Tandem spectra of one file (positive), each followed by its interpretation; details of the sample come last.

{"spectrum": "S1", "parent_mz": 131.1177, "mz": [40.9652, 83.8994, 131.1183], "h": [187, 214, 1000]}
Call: Composition C6H15N2O+; not identified further. A better scan would help confirm this. RT = 9.8 min CE 50.

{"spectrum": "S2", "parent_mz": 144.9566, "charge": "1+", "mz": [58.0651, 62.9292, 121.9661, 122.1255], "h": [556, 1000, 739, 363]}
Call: Likely inorganic or metal-containing ion. A better scan would help confirm this. (p = 0.78). RT = 9.8 min CE 50.

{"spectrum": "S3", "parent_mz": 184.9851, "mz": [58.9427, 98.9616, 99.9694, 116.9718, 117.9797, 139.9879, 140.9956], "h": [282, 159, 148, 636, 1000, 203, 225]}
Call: Likely inorganic or metal-containing ion. (p = 0.80). RT = 9.8 min CE 50.

{"spectrum": "S4", "parent_mz": 171.1489, "charge": "1+", "mz": [46.0651, 72.0445, 83.0858, 89.0712, 125.0255, 135.1534, 171.1496], "h": [816, 1000, 281, 572, 311, 229, 688], "ann": ["C2H8N+", "C3H6NO+", "C6H11+ from *C1CCCCC1", "C3H9N2O+", "", "", "precursor"]}
Call: Likely 3-Cyclohexyl-1,1-dimethylurea, CN(C)C(=O)NC1CCCCC1 (C9H18N2O, [M+H]+). Class: Organic carbonic acids and derivatives. (p = 0.90). RT = 9.7 min CE 50.
Chance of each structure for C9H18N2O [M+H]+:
  3-Cyclohexyl-1,1-dimethylurea, CN(C)C(=O)NC1CCCCC1: 0.90
  something else: 0.10

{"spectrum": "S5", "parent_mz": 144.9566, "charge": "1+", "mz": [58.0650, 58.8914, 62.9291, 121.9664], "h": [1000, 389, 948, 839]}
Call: Likely inorganic or metal-containing ion. (p = 0.65). RT = 9.7 min CE 50.

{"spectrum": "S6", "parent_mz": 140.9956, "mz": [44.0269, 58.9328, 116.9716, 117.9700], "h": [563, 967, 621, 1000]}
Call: Likely inorganic or metal-containing ion. A better scan would help confirm this. (p = 0.78) The spectrum may be mixed. RT = 9.8 min CE 50.

{"spectrum": "S7", "parent_mz": 123.0550, "charge": "1+", "mz": [76.0939, 80.0497, 104.0831, 123.0553], "h": [95, 203, 77, 1000], "ann": ["", "C5H6N+", "", "precursor"]}
Call: Ion C6H7N2O+, likely [M+H]+ of C6H6N2O; structure open. (p = 0.73). RT = 9.8 min CE 50.
Chance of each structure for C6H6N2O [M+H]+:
  Nicotinamide, NC(=O)c1cccnc1: 0.32
  Isonicotinamide, NC(=O)c1ccncc1: 0.10
  4H-pyrrolo[1,2-e][1,2,5]oxadiazine, C1=NOc2cccn2C1: 0.05
  something else: 0.53

{"spectrum": "S8", "parent_mz": 239.1487, "mz": [89.0595, 133.0866, 137.9910, 138.0733], "h": [1000, 234, 221, 209], "ann": ["C4H9O2+", "C6H13O3+", "", ""]}
Call: Likely pentaethylene glycol, OCCOCCOCCOCCOCCO or a close isomer (C10H22O6, [M+H]+). (p = 0.71). RT = 9.8 min CE 50.
Chance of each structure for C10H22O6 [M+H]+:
  pentaethylene glycol, OCCOCCOCCOCCOCCO: 0.38
  something else: 0.62

{"spectrum": "S9", "parent_mz": 114.0911, "mz": [44.0494, 70.0649, 72.0807, 114.0913], "h": [986, 195, 497, 1000], "ann": ["C2H6N+", "C4H8N+", "C4H10N+", "precursor"]}
Call: Ion formula probably C6H12NO+. (p = 0.69). RT = 9.8 min CE 50.

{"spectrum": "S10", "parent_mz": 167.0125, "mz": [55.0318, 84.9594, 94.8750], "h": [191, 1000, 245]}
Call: Likely inorganic or metal-containing ion. A better scan would help confirm this. (p = 0.78). RT = 9.8 min CE 50.

{"spectrum": "S11", "parent_mz": 132.1016, "mz": [44.0493, 69.0698, 86.0963, 93.9286, 132.1024], "h": [83, 137, 1000, 62, 87], "ann": ["C2H6N+", "C5H9+", "C5H12N+", "", "precursor"]}
Call: Likely Leucine, CC(C)CC(N)C(=O)O or a close isomer (C6H13NO2, [M+H]+). Class: Carboxylic acids and derivatives. (p = 0.82). RT = 9.8 min CE 50.
Chance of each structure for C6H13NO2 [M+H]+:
  Leucine, CC(C)CC(N)C(=O)O: 0.82
  something else: 0.18

{"spectrum": "S12", "parent_mz": 225.1265, "charge": "1+", "mz": [58.0652, 95.9564, 168.0693, 225.1276], "h": [1000, 415, 719, 545], "ann": ["C3H8N+", "", "C5H14NO3S+", "precursor"]}
Call: Ion formula probably C8H21N2O3S+. Class: Organic sulfonic acids and derivatives. (p = 0.72). RT = 9.8 min CE 50.
Chance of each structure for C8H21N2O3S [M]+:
  3-aminopropyl-dimethyl-(3-sulfopropyl)azanium, C[N+](C)(CCCN)CCCS(=O)(=O)O: 0.30
  something else: 0.70

{"spectrum": "S13", "parent_mz": 116.0703, "mz": [70.0650, 72.0806, 73.0842, 98.0969, 116.0710], "h": [1000, 950, 221, 279, 203], "ann": ["C4H8N+", "C4H10N+", "", "", "precursor"]}
Call: [M+H]+ of C5H9NO2; best candidate, uncertain: Proline, O=C(O)C1CCCN1. (p = 0.52) The spectrum may be mixed. RT = 9.8 min CE 50.
Chance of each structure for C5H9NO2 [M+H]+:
  Proline, O=C(O)C1CCCN1: 0.52
  Allylglycine, C=CCC(N)C(=O)O: 0.03
  something else: 0.45

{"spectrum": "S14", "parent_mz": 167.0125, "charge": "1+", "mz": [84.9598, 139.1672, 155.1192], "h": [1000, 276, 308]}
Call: Likely inorganic or metal-containing ion. A better scan would help confirm this. (p = 0.78). RT = 9.7 min CE 50.

{"spectrum": "S15", "parent_mz": 88.0755, "charge": "1+", "mz": [43.0178, 55.9199, 70.0652, 88.0757], "h": [403, 108, 737, 1000], "ann": ["C2H3O+", "", "C4H8N+", "precursor"]}
Call: Ion C4H10NO+, likely [M+H]+ of C4H9NO; structure open. (p = 0.76). RT = 9.7 min CE 50.

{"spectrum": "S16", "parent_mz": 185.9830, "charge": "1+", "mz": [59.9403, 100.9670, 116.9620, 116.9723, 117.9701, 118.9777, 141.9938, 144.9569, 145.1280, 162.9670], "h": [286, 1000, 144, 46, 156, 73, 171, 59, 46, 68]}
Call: Likely inorganic or metal-containing ion. (p = 0.80). RT = 9.8 min CE 50.

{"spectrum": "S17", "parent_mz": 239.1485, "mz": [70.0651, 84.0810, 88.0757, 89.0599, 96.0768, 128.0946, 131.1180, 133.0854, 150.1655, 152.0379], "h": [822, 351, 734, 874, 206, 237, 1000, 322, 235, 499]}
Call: Unassigned. The spectrum may be mixed. RT = 9.8 min CE 50.

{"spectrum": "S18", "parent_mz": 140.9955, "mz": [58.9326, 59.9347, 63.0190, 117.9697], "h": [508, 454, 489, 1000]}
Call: Likely inorganic or metal-containing ion. (p = 0.65). RT = 9.7 min CE 50.

{"spectrum": "S19", "parent_mz": 171.1490, "charge": "1+", "mz": [46.0651, 58.9061, 66.0002, 72.0445, 87.9229, 89.0710, 171.1499], "h": [1000, 230, 248, 983, 225, 631, 816], "ann": ["C2H8N+", "", "", "C3H6NO+", "", "C3H9N2O+", "precursor"]}
Call: Likely 3-Cyclohexyl-1,1-dimethylurea, CN(C)C(=O)NC1CCCCC1 (C9H18N2O, [M+H]+). Class: Organic carbonic acids and derivatives. (p = 0.88). RT = 9.8 min CE 50.
Chance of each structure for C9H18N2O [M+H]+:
  3-Cyclohexyl-1,1-dimethylurea, CN(C)C(=O)NC1CCCCC1: 0.88
  something else: 0.12

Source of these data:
Instrument: Thermo Orbitrap Exploris 240
Run type: blank
Project: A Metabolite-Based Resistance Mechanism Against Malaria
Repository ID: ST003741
